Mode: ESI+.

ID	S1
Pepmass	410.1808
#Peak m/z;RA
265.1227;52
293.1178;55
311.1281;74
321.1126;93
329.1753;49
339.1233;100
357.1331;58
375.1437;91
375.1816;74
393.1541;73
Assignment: Ion C20H28NO8+, likely [M+NH4]+ of C20H24O8; structure open. Confidence 0.87. Eluted at 367 s.
Assigned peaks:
m/z 393.1541 C20H25O8+
m/z 375.1437 C20H23O7+
m/z 357.1331 C20H21O6+
m/z 339.1233 C20H19O5+
m/z 321.1126 C20H17O4+
m/z 311.1281 C19H19O4+
m/z 293.1178 C19H17O3+
m/z 265.1227 C18H17O2+

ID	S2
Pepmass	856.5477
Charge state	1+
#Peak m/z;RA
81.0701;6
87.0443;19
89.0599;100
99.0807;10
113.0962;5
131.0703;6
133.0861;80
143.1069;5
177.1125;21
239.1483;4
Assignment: Ion formula probably C38H82NO19+. Likely class: Organooxygen compounds. Confidence 0.66. Eluted at 368 s.
Assigned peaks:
m/z 239.1483 C10H23O6+
m/z 177.1125 C8H17O4+
m/z 143.1069 C8H15O2+
m/z 133.0861 C6H13O3+
m/z 131.0703 C6H11O3+
m/z 113.0962 C7H13O+
m/z 99.0807 C6H11O+
m/z 89.0599 C4H9O2+
m/z 87.0443 C4H7O2+
m/z 81.0701 C6H9+
Candidates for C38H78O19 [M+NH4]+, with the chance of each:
CCC(CO)(COCCOCCOCCOCCOCCOCCOCCOCCO)COCCOCCOCCOCCOCCOCCOCCOCCO (in silico) 8%
OCCOCCOCCOCCOCCOCCOCCOCCOCCCCOCCOCCOCCOCCOCCOCCOCCOCCOCCO 4%
none of these 88%

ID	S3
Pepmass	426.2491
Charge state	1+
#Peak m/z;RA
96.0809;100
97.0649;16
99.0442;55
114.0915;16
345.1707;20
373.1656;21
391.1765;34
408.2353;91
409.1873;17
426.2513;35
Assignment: Ion formula probably C22H36NO7+. A better scan would help confirm this. Confidence 0.74. Eluted at 371 s.
Assigned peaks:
m/z 426.2513 C22H36NO7+ precursor
m/z 345.1707 C20H25O5+
m/z 114.0915 C6H12NO+
m/z 99.0442 C5H7O2+
m/z 97.0649 C6H9O+
m/z 96.0809 C6H10N+

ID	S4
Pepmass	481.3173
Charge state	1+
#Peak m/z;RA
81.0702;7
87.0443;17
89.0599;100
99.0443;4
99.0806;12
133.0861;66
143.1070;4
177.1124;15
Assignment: Formula candidates: C27H45O7+, score 0.21. Fragments with one fitting formula: 133.0861 C6H13O3+, 99.0806 C6H11O+, 89.0599 C4H9O2+, 87.0443 C4H7O2+, 81.0702 C6H9+. Eluted at 372 s.

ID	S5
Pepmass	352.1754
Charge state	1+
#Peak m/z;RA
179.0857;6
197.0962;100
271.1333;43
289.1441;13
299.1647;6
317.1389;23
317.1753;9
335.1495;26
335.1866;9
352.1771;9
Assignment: Ion C18H26NO6+, likely [M+NH4]+ of C18H22O6; structure open. Confidence 0.96. Eluted at 374 s.
Assigned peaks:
m/z 352.1771 C18H26NO6+ precursor
m/z 335.1495 C18H23O6+
m/z 317.1389 C18H21O5+
m/z 289.1441 C17H21O4+
m/z 271.1333 C17H19O3+
m/z 179.0857 C14H11+

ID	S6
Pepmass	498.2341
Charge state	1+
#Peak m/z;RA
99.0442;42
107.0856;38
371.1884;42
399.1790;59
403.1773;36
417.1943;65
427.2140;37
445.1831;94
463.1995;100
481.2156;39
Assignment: The ion is C24H36NO10+. Confidence 1.00. Eluted at 375 s.
Assigned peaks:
m/z 107.0856 C8H11+
m/z 99.0442 C5H7O2+

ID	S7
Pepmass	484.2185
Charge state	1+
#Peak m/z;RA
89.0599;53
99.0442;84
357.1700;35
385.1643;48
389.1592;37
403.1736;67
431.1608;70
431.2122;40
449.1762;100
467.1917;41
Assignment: The ion is C23H34NO10+. Confidence 1.00. Eluted at 376 s.
Assigned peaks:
m/z 467.1917 C23H31O10+
m/z 389.1592 C21H25O7+
m/z 385.1643 C22H25O6+
m/z 357.1700 C21H25O5+
m/z 99.0442 C5H7O2+
m/z 89.0599 C4H9O2+

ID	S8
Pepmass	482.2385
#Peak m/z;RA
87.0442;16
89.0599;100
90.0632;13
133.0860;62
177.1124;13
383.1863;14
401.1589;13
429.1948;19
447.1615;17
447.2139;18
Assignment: Ion formula probably C24H36NO9+. Confidence 0.56. Eluted at 377 s.
Assigned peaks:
m/z 401.1589 C22H25O7+
m/z 383.1863 C23H27O5+
m/z 177.1124 C8H17O4+
m/z 133.0860 C6H13O3+
m/z 89.0599 C4H9O2+
m/z 87.0442 C4H7O2+

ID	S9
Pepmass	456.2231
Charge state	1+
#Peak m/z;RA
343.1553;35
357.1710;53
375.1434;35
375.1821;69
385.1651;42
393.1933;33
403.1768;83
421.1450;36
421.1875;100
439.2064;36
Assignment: Ion C22H34NO9+, likely [M+NH4]+ of C22H30O9; structure open. Confidence 0.92. Eluted at 379 s.
Assigned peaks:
m/z 385.1651 C22H25O6+
m/z 375.1434 C20H23O7+
m/z 357.1710 C21H25O5+
m/z 343.1553 C20H23O5+

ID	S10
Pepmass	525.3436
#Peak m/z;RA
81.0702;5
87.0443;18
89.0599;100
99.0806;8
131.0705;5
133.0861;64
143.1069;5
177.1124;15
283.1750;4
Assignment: Formula candidates: C29H49O8+, score 0.32. Fragments with one fitting formula: 133.0861 C6H13O3+, 99.0806 C6H11O+, 89.0599 C4H9O2+, 87.0443 C4H7O2+, 81.0702 C6H9+. Eluted at 384 s.

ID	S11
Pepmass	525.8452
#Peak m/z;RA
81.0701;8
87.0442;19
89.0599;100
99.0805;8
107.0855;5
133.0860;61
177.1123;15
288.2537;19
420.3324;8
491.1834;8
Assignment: Fragments with one fitting formula: 133.0860 C6H13O3+, 107.0855 C8H11+, 99.0805 C6H11O+, 89.0599 C4H9O2+, 87.0442 C4H7O2+, 81.0701 C6H9+. Eluted at 385 s.

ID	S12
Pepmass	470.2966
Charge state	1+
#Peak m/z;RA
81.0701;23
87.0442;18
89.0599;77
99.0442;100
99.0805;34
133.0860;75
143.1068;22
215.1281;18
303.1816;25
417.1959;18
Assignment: Ion C21H44NO10+, likely [M+NH4]+ of C21H40O10; structure open. Confidence 0.90. Eluted at 386 s.
Assigned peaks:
m/z 215.1281 C11H19O4+
m/z 143.1068 C8H15O2+
m/z 133.0860 C6H13O3+
m/z 99.0805 C6H11O+
m/z 99.0442 C5H7O2+
m/z 89.0599 C4H9O2+
m/z 87.0442 C4H7O2+
m/z 81.0701 C6H9+

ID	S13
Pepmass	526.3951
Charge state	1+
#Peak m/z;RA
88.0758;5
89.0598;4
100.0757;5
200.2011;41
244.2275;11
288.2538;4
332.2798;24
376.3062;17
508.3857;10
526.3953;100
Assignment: Ion C26H56NO9+, likely [M+H]+ of C26H55NO9; structure open. Confidence 0.72. Eluted at 390 s.
Assigned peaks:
m/z 526.3953 C26H56NO9+ precursor
m/z 508.3857 C26H54NO8+
m/z 376.3062 C20H42NO5+
m/z 332.2798 C18H38NO4+
m/z 288.2538 C16H34NO3+
m/z 244.2275 C14H30NO2+
m/z 200.2011 C12H26NO+
m/z 100.0757 C5H10NO+
m/z 89.0598 C4H9O2+
m/z 88.0758 C4H10NO+

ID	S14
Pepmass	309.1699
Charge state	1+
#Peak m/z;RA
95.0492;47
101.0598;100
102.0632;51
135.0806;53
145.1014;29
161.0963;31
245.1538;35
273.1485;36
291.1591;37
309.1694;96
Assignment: Ion C17H25O5+, likely [M+H]+ of C17H24O5; structure open. Confidence 0.82. Eluted at 393 s.
Assigned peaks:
m/z 309.1694 C17H25O5+ precursor
m/z 291.1591 C17H23O4+
m/z 273.1485 C17H21O3+
m/z 245.1538 C16H21O2+
m/z 161.0963 C11H13O+
m/z 145.1014 C11H13+
m/z 135.0806 C9H11O+
m/z 101.0598 C5H9O2+
m/z 95.0492 C6H7O+

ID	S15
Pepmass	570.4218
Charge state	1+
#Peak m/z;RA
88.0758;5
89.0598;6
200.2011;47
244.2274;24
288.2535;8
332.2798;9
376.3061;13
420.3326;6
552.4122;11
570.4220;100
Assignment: Formula candidates: C28H60NO10+, score 0.87. Assuming C28H60NO10+: fragment formulas: 552.4122 C28H58NO9+, 420.3326 C22H46NO6+, 376.3061 C20H42NO5+, 332.2798 C18H38NO4+, 288.2535 C16H34NO3+, 244.2274 C14H30NO2+, 200.2011 C12H26NO+, 89.0598 C4H9O2+, 88.0758 C4H10NO+. Mass differences fit H2O to 552.4122. Eluted at 393 s.

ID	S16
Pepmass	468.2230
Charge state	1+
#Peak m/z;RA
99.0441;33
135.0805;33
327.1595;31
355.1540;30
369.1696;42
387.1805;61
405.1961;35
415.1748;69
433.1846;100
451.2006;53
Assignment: Ion C23H34NO9+, likely [M+NH4]+ of C23H30O9; structure open. Confidence 0.92. Eluted at 395 s.
Assigned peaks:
m/z 415.1748 C23H27O7+
m/z 387.1805 C22H27O6+
m/z 369.1696 C22H25O5+
m/z 355.1540 C21H23O5+
m/z 327.1595 C20H23O4+
m/z 135.0805 C9H11O+
m/z 99.0441 C5H7O2+

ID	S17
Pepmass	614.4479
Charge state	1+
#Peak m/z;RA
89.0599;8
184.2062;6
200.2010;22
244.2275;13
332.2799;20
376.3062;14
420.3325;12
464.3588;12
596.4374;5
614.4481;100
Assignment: Ion formula probably C30H64NO11+. Confidence 0.68. Eluted at 398 s.
Assigned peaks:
m/z 614.4481 C30H64NO11+ precursor
m/z 596.4374 C30H62NO10+
m/z 464.3588 C24H50NO7+
m/z 420.3325 C22H46NO6+
m/z 376.3062 C20H42NO5+
m/z 332.2799 C18H38NO4+
m/z 244.2275 C14H30NO2+
m/z 200.2010 C12H26NO+
m/z 184.2062 C12H26N+
m/z 89.0599 C4H9O2+

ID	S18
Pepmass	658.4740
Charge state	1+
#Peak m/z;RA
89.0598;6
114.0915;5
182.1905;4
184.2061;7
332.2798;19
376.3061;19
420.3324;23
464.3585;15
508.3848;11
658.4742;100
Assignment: Ion formula probably C32H68NO12+. Confidence 0.68. Eluted at 404 s.
Assigned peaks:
m/z 658.4742 C32H68NO12+ precursor
m/z 508.3848 C26H54NO8+
m/z 464.3585 C24H50NO7+
m/z 420.3324 C22H46NO6+
m/z 376.3061 C20H42NO5+
m/z 332.2798 C18H38NO4+
m/z 184.2061 C12H26N+
m/z 182.1905 C12H24N+
m/z 114.0915 C6H12NO+
m/z 89.0598 C4H9O2+
Candidates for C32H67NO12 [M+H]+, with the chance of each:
CCCCCCCCN(CCOCCOCCOCCOCCOCCO)CCOCCOCCOCCOCCOCCO (in silico) 16%
none of these 84%

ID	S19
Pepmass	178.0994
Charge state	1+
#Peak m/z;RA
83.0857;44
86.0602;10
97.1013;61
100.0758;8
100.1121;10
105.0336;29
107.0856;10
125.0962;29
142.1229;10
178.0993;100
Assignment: Tentatively 8-chlorooctanamide, NC(=O)CCCCCCCCl (C8H16ClNO, [M+H]+). Likely class: Fatty Acyls. Confidence 0.63. Eluted at 405 s.
Assigned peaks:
m/z 178.0993 C8H17ClNO+ precursor
m/z 142.1229 C8H16NO+
m/z 100.1121 C6H14N+
m/z 100.0758 C5H10NO+
m/z 97.1013 C7H13+
m/z 86.0602 C4H8NO+
m/z 83.0857 C6H11+
Candidates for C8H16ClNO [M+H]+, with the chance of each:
8-chlorooctanamide, NC(=O)CCCCCCCCl 63%
none of these 37%

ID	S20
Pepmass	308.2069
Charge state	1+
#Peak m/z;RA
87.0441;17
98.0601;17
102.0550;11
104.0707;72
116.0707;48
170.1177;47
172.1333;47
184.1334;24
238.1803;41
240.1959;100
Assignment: Ion formula probably C14H30NO6+. A better scan would help confirm this. Confidence 0.80. Eluted at 406 s.
Assigned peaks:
m/z 172.1333 C9H18NO2+
m/z 116.0707 C5H10NO2+
m/z 104.0707 C4H10NO2+
m/z 102.0550 C4H8NO2+
m/z 98.0601 C5H8NO+
m/z 87.0441 C4H7O2+

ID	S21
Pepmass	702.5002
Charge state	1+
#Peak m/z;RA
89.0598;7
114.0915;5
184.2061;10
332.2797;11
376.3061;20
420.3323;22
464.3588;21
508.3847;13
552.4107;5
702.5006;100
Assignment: Formula candidates: C34H72NO13+, score 0.33; C38H74NO6P2+, score 0.12. Fragments with one fitting formula: 114.0915 C6H12NO+, 89.0598 C4H9O2+. Eluted at 407 s.

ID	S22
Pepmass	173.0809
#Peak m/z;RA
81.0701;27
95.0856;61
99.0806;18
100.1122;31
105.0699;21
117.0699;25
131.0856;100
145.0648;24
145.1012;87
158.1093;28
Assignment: Ion formula probably C8H13O4+. Eluted at 408 s.

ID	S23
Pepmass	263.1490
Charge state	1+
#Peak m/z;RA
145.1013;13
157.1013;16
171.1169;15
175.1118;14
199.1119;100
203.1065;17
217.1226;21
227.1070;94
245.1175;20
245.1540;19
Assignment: The ion is C12H23O6+. A better scan would help confirm this. Some main peaks are unassigned, so the spectrum may be mixed. Eluted at 410 s.

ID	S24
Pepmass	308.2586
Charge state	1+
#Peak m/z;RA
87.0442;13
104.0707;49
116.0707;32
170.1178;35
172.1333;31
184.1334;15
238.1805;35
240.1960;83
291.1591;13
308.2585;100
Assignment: Ion formula probably C19H34NO2+. Confidence 0.80. Eluted at 414 s.
Assigned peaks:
m/z 308.2585 C19H34NO2+ precursor
m/z 240.1960 C14H26NO2+
m/z 238.1805 C14H24NO2+
m/z 184.1334 C10H18NO2+
m/z 172.1333 C9H18NO2+
m/z 170.1178 C9H16NO2+
m/z 116.0707 C5H10NO2+
m/z 104.0707 C4H10NO2+
m/z 87.0442 C4H7O2+

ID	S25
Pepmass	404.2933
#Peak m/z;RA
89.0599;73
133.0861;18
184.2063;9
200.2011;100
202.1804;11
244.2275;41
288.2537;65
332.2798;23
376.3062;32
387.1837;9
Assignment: Fragments with one fitting formula: 133.0861 C6H13O3+, 89.0599 C4H9O2+. Eluted at 414 s.

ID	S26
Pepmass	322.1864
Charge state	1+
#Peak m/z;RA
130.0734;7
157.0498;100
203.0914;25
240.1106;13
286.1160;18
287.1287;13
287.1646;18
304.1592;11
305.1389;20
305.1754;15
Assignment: Ion C14H28NO7+, likely [M+NH4]+ of C14H24O7; structure open. A better scan would help confirm this. Confidence 0.88. Eluted at 417 s.
Assigned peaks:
m/z 203.0914 C9H15O5+
m/z 157.0498 C7H9O4+

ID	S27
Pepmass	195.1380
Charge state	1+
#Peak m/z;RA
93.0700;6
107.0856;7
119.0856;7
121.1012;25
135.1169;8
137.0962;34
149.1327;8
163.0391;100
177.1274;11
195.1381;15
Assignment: The ion is C12H19O2+. Some main peaks are unassigned, so the spectrum may be mixed. Eluted at 418 s.

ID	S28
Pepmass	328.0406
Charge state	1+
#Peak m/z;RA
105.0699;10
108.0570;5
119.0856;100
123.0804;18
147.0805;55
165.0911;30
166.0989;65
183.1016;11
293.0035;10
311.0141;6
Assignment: Formula candidates: C14H15ClNO4S+, score 0.44. Mass differences fit H2O + NH3 to 293.0035. Fragments with one fitting formula: 123.0804 C8H11O+, 119.0856 C9H11+, 105.0699 C8H9+. Eluted at 419 s.

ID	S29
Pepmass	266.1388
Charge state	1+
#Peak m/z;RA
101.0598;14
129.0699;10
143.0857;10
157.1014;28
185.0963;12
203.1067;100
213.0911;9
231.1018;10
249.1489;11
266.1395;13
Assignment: Ion C14H20NO4+, likely [M+NH4]+ of C14H16O4; structure open. Confidence 0.89. Eluted at 422 s.
Assigned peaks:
m/z 266.1395 C14H20NO4+ precursor
m/z 231.1018 C14H15O3+
m/z 213.0911 C14H13O2+
m/z 203.1067 C13H15O2+
m/z 185.0963 C13H13O+
m/z 157.1014 C12H13+
m/z 143.0857 C11H11+
m/z 129.0699 C10H9+
m/z 101.0598 C5H9O2+

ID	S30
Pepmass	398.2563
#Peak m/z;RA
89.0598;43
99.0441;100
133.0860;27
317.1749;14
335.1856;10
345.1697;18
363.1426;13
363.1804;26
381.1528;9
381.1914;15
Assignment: Fragments with one fitting formula: 133.0860 C6H13O3+, 99.0441 C5H7O2+, 89.0598 C4H9O2+. Eluted at 422 s.

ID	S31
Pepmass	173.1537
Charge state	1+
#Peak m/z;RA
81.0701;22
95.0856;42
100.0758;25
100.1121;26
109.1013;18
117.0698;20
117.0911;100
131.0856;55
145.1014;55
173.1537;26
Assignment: Ion C10H21O2+, likely [M+H]+ of C10H20O2; structure open. Eluted at 423 s.

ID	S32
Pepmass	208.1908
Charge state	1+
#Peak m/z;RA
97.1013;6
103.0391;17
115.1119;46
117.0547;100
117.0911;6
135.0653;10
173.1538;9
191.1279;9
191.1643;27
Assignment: Ion C10H26NO3+, likely [M+NH4]+ of C10H22O3; structure open. Some main peaks are unassigned, so the spectrum may be mixed. Eluted at 423 s.

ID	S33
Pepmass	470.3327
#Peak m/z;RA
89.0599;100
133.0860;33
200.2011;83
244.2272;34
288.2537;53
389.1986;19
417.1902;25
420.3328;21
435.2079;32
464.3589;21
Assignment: Ion formula probably C22H48NO9+. Confidence 0.53. Eluted at 424 s.
Assigned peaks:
m/z 288.2537 C16H34NO3+
m/z 244.2272 C14H30NO2+
m/z 200.2011 C12H26NO+
m/z 133.0860 C6H13O3+
m/z 89.0599 C4H9O2+

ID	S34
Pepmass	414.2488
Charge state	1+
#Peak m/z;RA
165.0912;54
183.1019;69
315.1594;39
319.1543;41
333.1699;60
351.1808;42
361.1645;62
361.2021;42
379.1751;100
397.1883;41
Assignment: Ion C21H36NO7+, likely [M+NH4]+ of C21H32O7; structure open. Confidence 0.95. Eluted at 424 s.
Assigned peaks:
m/z 361.2021 C21H29O5+
m/z 351.1808 C19H27O6+
m/z 333.1699 C19H25O5+
m/z 319.1543 C18H23O5+
m/z 315.1594 C19H23O4+
m/z 183.1019 C10H15O3+
m/z 165.0912 C10H13O2+

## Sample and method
Source given for the study: environmental samples
MS platform: Q Exactive
Study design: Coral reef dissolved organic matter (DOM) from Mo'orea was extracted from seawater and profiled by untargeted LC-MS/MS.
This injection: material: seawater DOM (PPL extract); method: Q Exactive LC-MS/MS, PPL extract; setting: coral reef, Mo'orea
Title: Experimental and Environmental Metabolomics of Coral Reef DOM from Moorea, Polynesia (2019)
